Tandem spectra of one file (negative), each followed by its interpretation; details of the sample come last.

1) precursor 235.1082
over 40%: 235.1086 / 87.0551
10 to 40%: 177.0913 / 164.0708 / 147.0442 / 88.0391
up to 10%: 220.0974 / 218.0943 / 217.1106 / 217.0867 / 191.1183 / 191.1071 / 173.0964 / 130.0862 / 107.0490 / 99.0551 / 96.9589 / 91.0541 / 83.0490 / 79.9561 / 59.0126
Call: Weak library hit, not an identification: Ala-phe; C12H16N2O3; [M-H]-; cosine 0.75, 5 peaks. Candidate ion formulas, none certain: C12H15N2O3- (59% of fragment height). Top candidate: [M-H]- of C12H16N2O3. Under C12H15N2O3-: assigned ions: 164.0708 C9H10NO2-, 147.0442 C9H7O2-, 107.0490 C7H7O-, 99.0551 C4H7N2O-, 91.0541 C7H7-, 88.0391 C3H6NO2-, 87.0551 C3H7N2O-, 83.0490 C5H7O-. It comes off at 2.4 min. Energy setting: 35.

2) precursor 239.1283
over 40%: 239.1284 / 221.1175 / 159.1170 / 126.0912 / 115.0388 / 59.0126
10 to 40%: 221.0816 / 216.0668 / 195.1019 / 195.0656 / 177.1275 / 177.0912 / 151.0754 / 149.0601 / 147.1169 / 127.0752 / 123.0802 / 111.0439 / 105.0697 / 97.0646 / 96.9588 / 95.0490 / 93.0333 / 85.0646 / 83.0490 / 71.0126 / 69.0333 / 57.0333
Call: Fragments with one fitting formula: 159.1170 C12H15-, 147.1169 C11H15-, 127.0752 C7H11O2-, 115.0388 C5H7O3-, 105.0697 C8H9-, 71.0126 C3H3O2-, 59.0126 C2H3O2-, 57.0333 C3H5O-. It comes off at 2.4 min. Energy setting: 35.

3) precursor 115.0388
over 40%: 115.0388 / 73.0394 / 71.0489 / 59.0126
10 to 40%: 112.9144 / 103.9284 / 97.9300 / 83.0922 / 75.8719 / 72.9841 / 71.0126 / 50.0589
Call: Mass differences fit CO2 to 71.0489. Fragments with one fitting formula: 73.0394 C2H5N2O-, 71.0126 C3H3O2-, 59.0126 C2H3O2-. It comes off at 2.4 min. Energy setting: 35.

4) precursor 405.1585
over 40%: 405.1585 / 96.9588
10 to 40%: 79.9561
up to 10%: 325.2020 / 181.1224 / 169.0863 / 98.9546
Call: Candidate ion formulas, none certain: C18H29O8S- (71% of fragment height). It comes off at 2.4 min. Energy setting: 35.

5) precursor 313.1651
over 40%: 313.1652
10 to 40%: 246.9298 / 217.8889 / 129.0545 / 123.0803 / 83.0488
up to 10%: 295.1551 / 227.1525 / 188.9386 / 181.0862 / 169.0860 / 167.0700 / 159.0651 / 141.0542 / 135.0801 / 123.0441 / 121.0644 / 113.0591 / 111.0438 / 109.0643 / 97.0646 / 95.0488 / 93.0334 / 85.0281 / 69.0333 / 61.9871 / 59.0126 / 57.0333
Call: Fragments with one fitting formula: 169.0860 C9H13O3-, 129.0545 C6H9O3-, 123.0441 C7H7O2-, 85.0281 C4H5O2-, 59.0126 C2H3O2-, 57.0333 C3H5O-. It comes off at 2.5 min. Energy setting: 35.

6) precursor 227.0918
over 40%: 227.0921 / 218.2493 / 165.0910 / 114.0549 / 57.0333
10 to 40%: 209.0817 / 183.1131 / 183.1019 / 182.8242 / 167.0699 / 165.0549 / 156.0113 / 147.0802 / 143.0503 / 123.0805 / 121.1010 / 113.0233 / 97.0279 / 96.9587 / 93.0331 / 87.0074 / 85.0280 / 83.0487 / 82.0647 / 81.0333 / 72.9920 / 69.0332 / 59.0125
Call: Best ion formula, uncertain: C11H15O5-. (p = 0.83). It comes off at 2.5 min. Energy setting: 35.
Peak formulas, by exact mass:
  57.0333: C3H5O-
  59.0125: C2H3O2-
  69.0332: C4H5O-
  72.9920: C2HO3-
  81.0333: C5H5O-
  83.0487: C5H7O-
  85.0280: C4H5O2-
  87.0074: C3H3O3-
  93.0331: C6H5O-
  97.0279: C5H5O2-
  113.0233: C5H5O3-
  121.1010: C9H13-
  123.0805: C8H11O-
  147.0802: C10H11O- (CH4O4 lost)
  165.0549: C9H9O3- (C2H6O2 lost)
  165.0910: C10H13O2- (CH2O3 lost)
  167.0699: C9H11O3- (C2H4O2 lost)
  227.0921: C11H15O5- precursor

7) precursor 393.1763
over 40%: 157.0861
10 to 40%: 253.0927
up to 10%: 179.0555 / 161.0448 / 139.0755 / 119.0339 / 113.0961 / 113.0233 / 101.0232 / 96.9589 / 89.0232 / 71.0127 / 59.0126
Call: Candidate ion formulas, none certain: C18H25N4O6- (86% of fragment height). Fragments with one fitting formula: 157.0861 C8H13O3-, 101.0232 C4H5O3-, 89.0232 C3H5O3-, 59.0126 C2H3O2-. It comes off at 2.5 min. Energy setting: 35.

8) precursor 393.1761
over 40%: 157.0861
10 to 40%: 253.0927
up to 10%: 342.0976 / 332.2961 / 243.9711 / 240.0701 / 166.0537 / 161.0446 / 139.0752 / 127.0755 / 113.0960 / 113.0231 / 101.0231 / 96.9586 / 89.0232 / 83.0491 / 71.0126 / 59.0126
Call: Fragments with one fitting formula: 157.0861 C8H13O3-, 89.0232 C3H5O3-. It comes off at 3.1 min. Energy setting: 35.

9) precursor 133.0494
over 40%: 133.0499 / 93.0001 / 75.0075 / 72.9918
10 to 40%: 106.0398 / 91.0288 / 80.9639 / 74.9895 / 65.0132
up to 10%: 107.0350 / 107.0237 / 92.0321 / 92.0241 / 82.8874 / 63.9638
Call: Fragments with one fitting formula: 92.0241 C4H2N3-, 91.0288 C5H3N2-, 75.0075 C2H3O3-, 72.9918 C2HO3-. The spectrum may be mixed. It comes off at 3.3 min. Energy setting: 35.

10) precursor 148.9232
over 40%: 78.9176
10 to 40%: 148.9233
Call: Candidate ion formulas, none certain: C3H2BrO2- (71% of fragment height). Top candidate: [M-H]- of C3H3BrO2. It comes off at 3.6 min. Energy setting: 35.

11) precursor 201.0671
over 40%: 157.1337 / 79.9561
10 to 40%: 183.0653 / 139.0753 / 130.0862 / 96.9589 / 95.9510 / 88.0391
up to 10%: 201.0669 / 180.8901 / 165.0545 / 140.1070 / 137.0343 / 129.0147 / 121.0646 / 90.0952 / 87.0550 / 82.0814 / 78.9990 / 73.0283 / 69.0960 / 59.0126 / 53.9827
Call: Fragments with one fitting formula: 88.0391 C3H6NO2-, 59.0126 C2H3O2-. The spectrum may be mixed. It comes off at 3.6 min. Energy setting: 35.

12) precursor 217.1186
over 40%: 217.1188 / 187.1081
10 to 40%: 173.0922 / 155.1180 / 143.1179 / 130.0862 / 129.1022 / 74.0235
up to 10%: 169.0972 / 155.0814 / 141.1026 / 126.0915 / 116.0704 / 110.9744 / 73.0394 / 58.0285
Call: Mass differences fit C2H2O3 to 143.1179. Fragments with one fitting formula: 155.1180 C8H15N2O-, 143.1179 C7H15N2O-, 130.0862 C6H12NO2-, 129.1022 C6H13N2O-, 74.0235 C2H4NO2-. Often a marker: 74.0235 (glycinate); isomers are possible. It comes off at 4.0 min. Energy setting: 35.

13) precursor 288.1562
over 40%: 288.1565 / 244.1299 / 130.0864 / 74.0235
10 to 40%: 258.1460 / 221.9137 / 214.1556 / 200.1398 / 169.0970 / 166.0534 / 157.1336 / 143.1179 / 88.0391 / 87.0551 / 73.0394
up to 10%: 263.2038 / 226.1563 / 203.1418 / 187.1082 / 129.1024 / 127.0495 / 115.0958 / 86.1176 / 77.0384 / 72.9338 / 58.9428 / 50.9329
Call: Candidate ion formulas, none certain: C12H22N3O5- (75% of fragment height). Fragments with one fitting formula: 157.1336 C8H17N2O-, 143.1179 C7H15N2O-, 130.0864 C6H12NO2-, 129.1024 C6H13N2O-, 127.0495 C5H7N2O2-, 88.0391 C3H6NO2-, 87.0551 C3H7N2O-, 77.0384 C6H5-, 74.0235 C2H4NO2-, 73.0394 C2H5N2O-. Often a marker: 74.0235 (glycinate); isomers are possible. It comes off at 4.2 min. Energy setting: 35.

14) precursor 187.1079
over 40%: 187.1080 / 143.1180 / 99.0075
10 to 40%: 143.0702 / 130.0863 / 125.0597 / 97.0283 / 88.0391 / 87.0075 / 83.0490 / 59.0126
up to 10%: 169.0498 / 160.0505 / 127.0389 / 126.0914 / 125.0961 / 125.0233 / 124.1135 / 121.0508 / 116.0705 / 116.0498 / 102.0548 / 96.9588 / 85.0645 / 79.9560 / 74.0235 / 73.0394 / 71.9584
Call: Ion C8H15N2O3-, likely [M-H]- of C8H16N2O3; structure open. (p = 0.86) The spectrum may be mixed. It comes off at 4.2 min. Energy setting: 35.
Peak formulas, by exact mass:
  59.0126: C2H3O2-
  73.0394: C2H5N2O-
  74.0235: C2H4NO2-
  83.0490: C5H7O-
  87.0075: C3H3O3-
  88.0391: C3H6NO2- (C5H9NO lost)
  97.0283: C5H5O2- (C3H10N2O lost)
  99.0075: C4H3O3- (C4H12N2 lost)
  102.0548: C4H8NO2- (C4H7NO lost)
  116.0498: C8H6N- (H9NO3 lost)
  116.0705: C5H10NO2- (C3H5NO lost)
  125.0597: C7H9O2- (CH6N2O lost)
  127.0389: C6H7O3- (C2H8N2 lost)
  130.0863: C6H12NO2- (C2H3NO lost)
  143.0702: C7H11O3- (CH4N2 lost)
  143.1180: C7H15N2O- (CO2 lost)
  187.1080: C8H15N2O3- precursor
Candidates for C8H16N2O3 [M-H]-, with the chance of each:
  Gly-Leu, CC(C)CC(NC(=O)CN)C(=O)O 0.10
  Ala-Val, CC(N)C(=O)NC(C(=O)O)C(C)C 0.05
  none of these 0.85

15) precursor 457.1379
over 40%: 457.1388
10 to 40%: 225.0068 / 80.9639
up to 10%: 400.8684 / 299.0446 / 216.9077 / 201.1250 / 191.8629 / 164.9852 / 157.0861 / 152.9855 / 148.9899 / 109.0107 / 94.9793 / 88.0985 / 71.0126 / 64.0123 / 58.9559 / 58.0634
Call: Fragments with one fitting formula: 157.0861 C8H13O3-, 71.0126 C3H3O2-. It comes off at 4.3 min. Energy setting: 35.

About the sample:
Mass spectrometer: Q Exactive
Preparation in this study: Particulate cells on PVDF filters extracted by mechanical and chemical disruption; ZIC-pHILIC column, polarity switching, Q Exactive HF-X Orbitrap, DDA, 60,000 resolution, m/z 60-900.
Dose: 90 nM
Latitude and longitude as deposited: 48.15 N, 123.01 W
Material: marine particulate matter on filter
Method: HILIC negative mode DDA
Treatment: 13C7,15N-labelled homarine
Setting: Puget Sound seawater, 8 m depth, summer
Time: 96 hours
Project: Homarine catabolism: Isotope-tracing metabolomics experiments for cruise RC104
